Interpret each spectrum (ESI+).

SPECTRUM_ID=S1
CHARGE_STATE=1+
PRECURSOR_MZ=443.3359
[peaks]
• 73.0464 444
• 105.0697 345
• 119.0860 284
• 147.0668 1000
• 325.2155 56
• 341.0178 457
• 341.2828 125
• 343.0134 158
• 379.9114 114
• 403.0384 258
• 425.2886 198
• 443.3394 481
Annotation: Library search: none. No confident formula. Small ions: 119.0860 C9H11+, 105.0697 C8H9+. Eluted at 12.9 min.

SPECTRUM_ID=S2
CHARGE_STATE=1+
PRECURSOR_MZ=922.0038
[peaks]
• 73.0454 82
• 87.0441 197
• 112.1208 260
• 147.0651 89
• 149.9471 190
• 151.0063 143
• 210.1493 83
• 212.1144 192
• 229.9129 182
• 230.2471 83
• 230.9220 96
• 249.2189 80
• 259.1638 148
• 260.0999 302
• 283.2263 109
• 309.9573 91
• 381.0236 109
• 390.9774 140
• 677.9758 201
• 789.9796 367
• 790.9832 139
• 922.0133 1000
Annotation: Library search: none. No confident formula. Small ions: 87.0441 C4H7O2+. Eluted at 14.4 min.

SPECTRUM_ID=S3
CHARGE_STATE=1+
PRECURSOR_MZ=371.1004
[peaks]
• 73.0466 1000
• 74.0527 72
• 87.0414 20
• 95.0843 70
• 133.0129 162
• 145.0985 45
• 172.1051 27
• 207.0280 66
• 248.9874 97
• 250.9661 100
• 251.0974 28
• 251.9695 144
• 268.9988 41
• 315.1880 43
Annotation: Reads as siloxane background ion. Eluted at 11.4 min.

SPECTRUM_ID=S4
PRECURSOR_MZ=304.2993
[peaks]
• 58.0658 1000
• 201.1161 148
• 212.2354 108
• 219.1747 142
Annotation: Tentative composition C21H38N+. Eluted at 13.1 min.
Peaks: 58.0658 C3H8N+

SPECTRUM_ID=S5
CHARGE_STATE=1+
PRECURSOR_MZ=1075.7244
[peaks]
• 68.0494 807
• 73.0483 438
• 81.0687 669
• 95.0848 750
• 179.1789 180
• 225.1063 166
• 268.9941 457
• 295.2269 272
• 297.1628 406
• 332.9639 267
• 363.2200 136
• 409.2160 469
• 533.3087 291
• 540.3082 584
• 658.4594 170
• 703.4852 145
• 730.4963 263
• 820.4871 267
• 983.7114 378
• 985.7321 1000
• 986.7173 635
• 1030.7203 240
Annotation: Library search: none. No confident formula. Small ions: 95.0848 C7H11+, 68.0494 C4H6N+. Eluted at 12.4 min.

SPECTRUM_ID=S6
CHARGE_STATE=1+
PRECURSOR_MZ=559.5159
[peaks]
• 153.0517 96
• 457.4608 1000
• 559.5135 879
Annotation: Tentative composition C34H68N2NaO2+. This ion alone may not settle the call. Eluted at 13.6 min.

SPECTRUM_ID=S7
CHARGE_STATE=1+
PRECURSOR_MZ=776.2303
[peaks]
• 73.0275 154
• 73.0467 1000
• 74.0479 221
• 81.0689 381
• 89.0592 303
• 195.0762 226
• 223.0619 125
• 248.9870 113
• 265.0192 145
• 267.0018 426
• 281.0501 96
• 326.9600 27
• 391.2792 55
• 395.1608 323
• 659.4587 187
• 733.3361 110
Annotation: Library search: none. No confident formula. Small ions: 89.0592 C4H9O2+, 73.0275 C3H5O2+. Commonly read as 89.0592 (polyethylene glycol unit), though other structures fit. Eluted at 11.8 min.

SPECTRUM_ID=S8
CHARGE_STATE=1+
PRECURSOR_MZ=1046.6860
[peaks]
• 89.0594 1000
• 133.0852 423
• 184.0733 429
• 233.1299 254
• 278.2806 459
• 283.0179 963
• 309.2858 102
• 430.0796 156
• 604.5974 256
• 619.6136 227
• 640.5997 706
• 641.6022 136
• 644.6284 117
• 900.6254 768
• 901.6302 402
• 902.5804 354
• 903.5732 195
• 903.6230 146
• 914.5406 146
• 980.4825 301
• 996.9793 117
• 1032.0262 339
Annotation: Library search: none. No confident formula. Mass differences fit C6H10O4 to 900.6254. Small ions: 89.0594 C4H9O2+. Commonly read as 89.0594 (polyethylene glycol unit), though other structures fit. Eluted at 14.6 min.

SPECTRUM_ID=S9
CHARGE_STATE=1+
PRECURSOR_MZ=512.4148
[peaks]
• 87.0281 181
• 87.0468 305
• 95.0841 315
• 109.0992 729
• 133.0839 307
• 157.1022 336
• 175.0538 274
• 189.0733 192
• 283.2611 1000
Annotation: Tentative composition C26H58NO8+. This scan alone may not settle the call. Much of the strong signal is not assigned to this ion. Eluted at 13.7 min.

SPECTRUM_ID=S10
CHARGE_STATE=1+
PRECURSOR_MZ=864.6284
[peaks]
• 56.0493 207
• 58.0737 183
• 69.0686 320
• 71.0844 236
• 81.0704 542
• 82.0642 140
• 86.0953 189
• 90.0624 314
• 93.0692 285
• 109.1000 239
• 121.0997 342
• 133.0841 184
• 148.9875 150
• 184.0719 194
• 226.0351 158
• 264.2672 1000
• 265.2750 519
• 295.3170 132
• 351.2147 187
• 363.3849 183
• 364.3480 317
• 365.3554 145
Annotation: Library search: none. No confident formula. Small ions: 93.0692 C7H9+, 82.0642 C5H8N+, 81.0704 C6H9+, 56.0493 C3H6N+. Eluted at 14.6 min.

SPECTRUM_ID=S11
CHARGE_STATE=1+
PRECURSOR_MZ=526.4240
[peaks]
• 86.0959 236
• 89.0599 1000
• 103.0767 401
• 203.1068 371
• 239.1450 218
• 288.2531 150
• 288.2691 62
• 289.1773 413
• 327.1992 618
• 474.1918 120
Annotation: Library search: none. No confident formula. Small ions: 89.0599 C4H9O2+, 86.0959 C5H12N+. Commonly read as 89.0599 (polyethylene glycol unit), 86.0959 (leucine or isoleucine immonium), though other structures fit. Eluted at 11.2 min.

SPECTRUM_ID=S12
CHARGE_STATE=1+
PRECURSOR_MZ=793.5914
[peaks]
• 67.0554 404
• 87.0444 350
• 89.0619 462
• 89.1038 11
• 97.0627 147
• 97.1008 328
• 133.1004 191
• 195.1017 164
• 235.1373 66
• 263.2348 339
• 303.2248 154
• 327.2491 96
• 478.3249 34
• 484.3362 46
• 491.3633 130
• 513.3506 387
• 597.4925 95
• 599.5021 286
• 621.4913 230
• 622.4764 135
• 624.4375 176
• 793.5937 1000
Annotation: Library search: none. No confident formula. Small ions: 133.1004 C10H13+, 97.1008 C7H13+, 87.0444 C4H7O2+. Eluted at 13.5 min.

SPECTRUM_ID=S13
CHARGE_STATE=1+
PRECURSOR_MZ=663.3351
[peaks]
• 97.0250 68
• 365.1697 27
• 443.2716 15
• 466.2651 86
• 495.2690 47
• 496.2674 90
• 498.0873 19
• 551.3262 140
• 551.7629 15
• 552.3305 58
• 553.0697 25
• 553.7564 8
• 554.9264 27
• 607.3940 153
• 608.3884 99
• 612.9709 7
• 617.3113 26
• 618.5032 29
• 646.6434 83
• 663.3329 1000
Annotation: Tentative composition C31H47N6O10+. The call may need more than this one scan. Eluted at 12.3 min.

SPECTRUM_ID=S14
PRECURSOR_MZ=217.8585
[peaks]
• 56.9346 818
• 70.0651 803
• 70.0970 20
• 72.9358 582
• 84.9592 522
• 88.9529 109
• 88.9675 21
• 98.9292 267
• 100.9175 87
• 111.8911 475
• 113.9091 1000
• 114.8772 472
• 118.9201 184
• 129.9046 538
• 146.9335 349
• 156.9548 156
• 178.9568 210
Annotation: Reads as inorganic or metal-containing ion. Eluted at 15.0 min.

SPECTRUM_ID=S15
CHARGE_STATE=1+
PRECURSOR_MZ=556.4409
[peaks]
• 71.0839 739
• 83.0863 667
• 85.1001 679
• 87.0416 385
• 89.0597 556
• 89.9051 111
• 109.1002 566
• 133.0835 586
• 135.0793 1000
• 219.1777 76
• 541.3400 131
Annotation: Ion formula C28H62NO9+; adduct and structure open. Eluted at 12.4 min.

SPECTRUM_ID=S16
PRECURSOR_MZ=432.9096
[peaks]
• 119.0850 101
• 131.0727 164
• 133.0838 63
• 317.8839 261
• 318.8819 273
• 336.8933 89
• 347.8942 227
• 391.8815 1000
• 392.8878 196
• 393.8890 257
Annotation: Reads as inorganic or metal-containing ion. Eluted at 14.0 min.

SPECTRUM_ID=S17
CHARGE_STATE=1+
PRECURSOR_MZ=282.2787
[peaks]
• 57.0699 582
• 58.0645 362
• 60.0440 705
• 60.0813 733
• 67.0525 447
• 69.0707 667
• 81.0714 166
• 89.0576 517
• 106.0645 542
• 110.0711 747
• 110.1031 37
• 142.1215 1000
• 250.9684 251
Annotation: Tentative composition C18H36NO+. Eluted at 14.5 min.

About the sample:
Mass spectrometer: 6545 Q-TOF LC/MS
Study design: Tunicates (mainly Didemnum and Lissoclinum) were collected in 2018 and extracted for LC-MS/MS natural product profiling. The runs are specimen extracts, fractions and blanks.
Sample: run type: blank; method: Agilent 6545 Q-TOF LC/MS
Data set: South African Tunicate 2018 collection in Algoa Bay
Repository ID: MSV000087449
